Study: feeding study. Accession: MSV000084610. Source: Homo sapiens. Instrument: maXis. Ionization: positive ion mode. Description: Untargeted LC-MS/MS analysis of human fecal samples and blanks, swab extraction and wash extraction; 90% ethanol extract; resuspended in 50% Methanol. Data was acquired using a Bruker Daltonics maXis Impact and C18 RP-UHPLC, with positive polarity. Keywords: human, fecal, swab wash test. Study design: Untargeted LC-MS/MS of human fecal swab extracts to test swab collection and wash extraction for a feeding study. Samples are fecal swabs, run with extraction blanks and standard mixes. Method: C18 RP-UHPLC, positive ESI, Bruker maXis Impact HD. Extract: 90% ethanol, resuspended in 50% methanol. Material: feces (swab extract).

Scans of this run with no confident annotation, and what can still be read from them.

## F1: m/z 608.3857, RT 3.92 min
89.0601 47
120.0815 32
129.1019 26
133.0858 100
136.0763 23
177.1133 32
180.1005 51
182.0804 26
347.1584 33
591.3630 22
Ion formula probably C26H58NO14+.
Fragment ions: 591.3630 C26H55O14+ (loss of NH3); 347.1584 C12H27O11+; 182.0804 C9H12NO3+; 180.1005 C10H14NO2+; 177.1133 C8H17O4+; 133.0858 C6H13O3+; 89.0601 C4H9O2+

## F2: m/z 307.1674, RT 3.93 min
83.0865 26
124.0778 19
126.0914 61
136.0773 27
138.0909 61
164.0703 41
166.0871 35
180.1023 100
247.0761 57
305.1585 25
Ion formula probably C16H23N2O4+. A better scan would help confirm this.
Fragment ions: 180.1023 C10H14NO2+ (loss of C6H9NO2); 166.0871 C9H12NO2+ (loss of C7H11NO2); 164.0703 C9H10NO2+ (loss of C7H13NO2); 138.0909 C8H12NO+ (loss of C8H11NO3); 136.0773 C8H10NO+ (loss of C8H13NO3); 126.0914 C7H12NO+ (loss of C9H11NO3); 83.0865 C6H11+

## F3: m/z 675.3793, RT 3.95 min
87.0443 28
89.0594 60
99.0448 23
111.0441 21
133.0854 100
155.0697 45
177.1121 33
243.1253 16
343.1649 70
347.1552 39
Low-mass fragments fit 89.0594 C4H9O2+, 87.0443 C4H7O2+. Often a marker: 89.0594 (polyethylene glycol unit); isomers are possible. No confident formula. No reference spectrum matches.

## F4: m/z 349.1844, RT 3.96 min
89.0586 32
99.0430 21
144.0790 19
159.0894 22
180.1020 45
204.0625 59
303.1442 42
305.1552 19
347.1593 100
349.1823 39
Losses from the precursor: C2H6O to 303.1442. Low-mass fragments fit 89.0586 C4H9O2+. Often a marker: 89.0586 (polyethylene glycol unit); isomers are possible. No confident formula. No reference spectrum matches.

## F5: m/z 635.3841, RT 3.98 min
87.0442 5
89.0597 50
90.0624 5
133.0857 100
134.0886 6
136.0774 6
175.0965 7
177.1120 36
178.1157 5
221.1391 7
Tentatively HO-PEG14-OH, OCCOCCOCCOCCOCCOCCOCCOCCOCCOCCOCCOCCOCCOCCO (C28H58O15, [M+H]+).
Fragment ions: 221.1391 C10H21O5+; 177.1120 C8H17O4+; 175.0965 C8H15O4+; 133.0857 C6H13O3+; 89.0597 C4H9O2+; 87.0442 C4H7O2+
Candidates for C28H58O15 [M+H]+, with the chance of each: HO-PEG14-OH, OCCOCCOCCOCCOCCOCCOCCOCCOCCOCCOCCOCCOCCOCCO 0.64; other 0.36

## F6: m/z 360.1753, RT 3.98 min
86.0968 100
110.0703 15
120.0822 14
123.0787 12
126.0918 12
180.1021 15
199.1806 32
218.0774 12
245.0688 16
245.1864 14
Low-mass fragments fit 86.0968 C5H12N+. Often a marker: 86.0968 (leucine or isoleucine immonium); isomers are possible. Tentative formulas, best first: C15H26N3O7+ 0.08. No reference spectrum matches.

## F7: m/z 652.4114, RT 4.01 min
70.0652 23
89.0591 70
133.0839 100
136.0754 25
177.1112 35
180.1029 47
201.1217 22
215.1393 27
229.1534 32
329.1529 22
Ion formula probably C28H62NO15+.
Fragment ions: 329.1529 C23H21O2+; 180.1029 C10H14NO2+; 177.1112 C8H17O4+; 89.0591 C4H9O2+

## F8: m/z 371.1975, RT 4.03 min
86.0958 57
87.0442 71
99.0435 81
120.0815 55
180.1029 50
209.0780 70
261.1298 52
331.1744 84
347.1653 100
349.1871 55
Low-mass fragments fit 87.0442 C4H7O2+, 86.0958 C5H12N+. Often a marker: 86.0958 (leucine or isoleucine immonium); isomers are possible. No confident formula. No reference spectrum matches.
